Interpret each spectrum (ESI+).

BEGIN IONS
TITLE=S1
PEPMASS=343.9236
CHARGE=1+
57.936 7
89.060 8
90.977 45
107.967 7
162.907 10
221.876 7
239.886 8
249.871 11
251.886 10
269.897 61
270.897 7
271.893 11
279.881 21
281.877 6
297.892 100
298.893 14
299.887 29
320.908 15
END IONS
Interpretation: Reads as inorganic or metal-containing ion. Eluted at 8.2 min.

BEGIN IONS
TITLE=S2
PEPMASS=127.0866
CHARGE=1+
58.066 11 C3H8N+ (loss of C3H3NO)
59.061 100 C2H7N2+ (loss of C4H4O)
68.050 29 C4H6N+ (loss of C2H5NO)
69.034 19 C4H5O+ (loss of C2H6N2)
70.066 75 C4H8N+ (loss of C2H3NO)
81.045 9 C4H5N2+ (loss of C2H6O)
83.061 11 C4H7N2+ (loss of C2H4O)
84.081 19 C5H10N+ (loss of HNCO)
85.040 13 C3H5N2O+ (loss of C3H6)
85.048 9
85.076 88 C4H9N2+ (loss of C2H2O)
86.060 12 C4H8NO+ (loss of C2H3N)
86.097 10
109.076 27 C6H9N2+ (loss of H2O)
110.071 11
111.055 16 C5H7N2O+ (loss of CH4)
111.092 55
127.087 95 C6H11N2O+ precursor
END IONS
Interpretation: Ion C6H11N2O+, likely [M+H]+ of C6H10N2O; structure open. Eluted at 8.3 min.

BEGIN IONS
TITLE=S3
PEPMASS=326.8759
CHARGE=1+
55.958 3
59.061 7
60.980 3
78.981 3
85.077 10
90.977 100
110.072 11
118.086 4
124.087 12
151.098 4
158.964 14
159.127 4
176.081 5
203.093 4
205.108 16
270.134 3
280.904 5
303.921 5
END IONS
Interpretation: Low-mass fragments fit 124.087 C6H10N3+, 110.072 C5H8N3+. Eluted at 8.3 min.

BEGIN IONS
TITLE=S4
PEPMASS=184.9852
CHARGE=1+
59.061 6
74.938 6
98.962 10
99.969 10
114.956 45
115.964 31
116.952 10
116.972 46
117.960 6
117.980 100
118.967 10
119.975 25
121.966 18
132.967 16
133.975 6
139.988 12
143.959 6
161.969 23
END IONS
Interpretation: Reads as inorganic or metal-containing ion. This scan alone may not settle the call. Eluted at 8.3 min.

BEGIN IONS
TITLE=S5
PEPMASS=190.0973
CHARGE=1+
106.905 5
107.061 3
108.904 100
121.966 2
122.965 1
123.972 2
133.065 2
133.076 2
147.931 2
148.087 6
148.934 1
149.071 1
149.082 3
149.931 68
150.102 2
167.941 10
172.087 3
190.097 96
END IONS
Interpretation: Reads as inorganic or metal-containing ion. This scan alone may not settle the call. Eluted at 8.3 min.

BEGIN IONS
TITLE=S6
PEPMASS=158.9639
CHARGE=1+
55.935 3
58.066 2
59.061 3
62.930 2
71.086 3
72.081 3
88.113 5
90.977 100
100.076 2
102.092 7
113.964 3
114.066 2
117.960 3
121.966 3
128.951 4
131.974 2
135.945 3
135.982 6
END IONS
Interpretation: Reads as inorganic or metal-containing ion. Eluted at 8.3 min.

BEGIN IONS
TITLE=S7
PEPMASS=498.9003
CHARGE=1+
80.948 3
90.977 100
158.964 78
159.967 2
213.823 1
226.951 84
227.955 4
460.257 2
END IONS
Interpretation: Reads as salt cluster ion (C7H3O10F6Na6+). Eluted at 8.3 min.

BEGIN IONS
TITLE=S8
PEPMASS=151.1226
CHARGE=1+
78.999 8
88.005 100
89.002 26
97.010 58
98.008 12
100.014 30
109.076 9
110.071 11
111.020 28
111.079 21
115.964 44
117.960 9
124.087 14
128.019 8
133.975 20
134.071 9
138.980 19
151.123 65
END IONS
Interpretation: Low-mass fragments fit 109.076 C6H9N2+. Eluted at 8.3 min.

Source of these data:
Organism: Homo sapiens
MS platform: Q Exactive
Study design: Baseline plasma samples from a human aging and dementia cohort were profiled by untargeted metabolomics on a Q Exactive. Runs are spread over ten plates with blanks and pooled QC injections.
Material: blood plasma
Project: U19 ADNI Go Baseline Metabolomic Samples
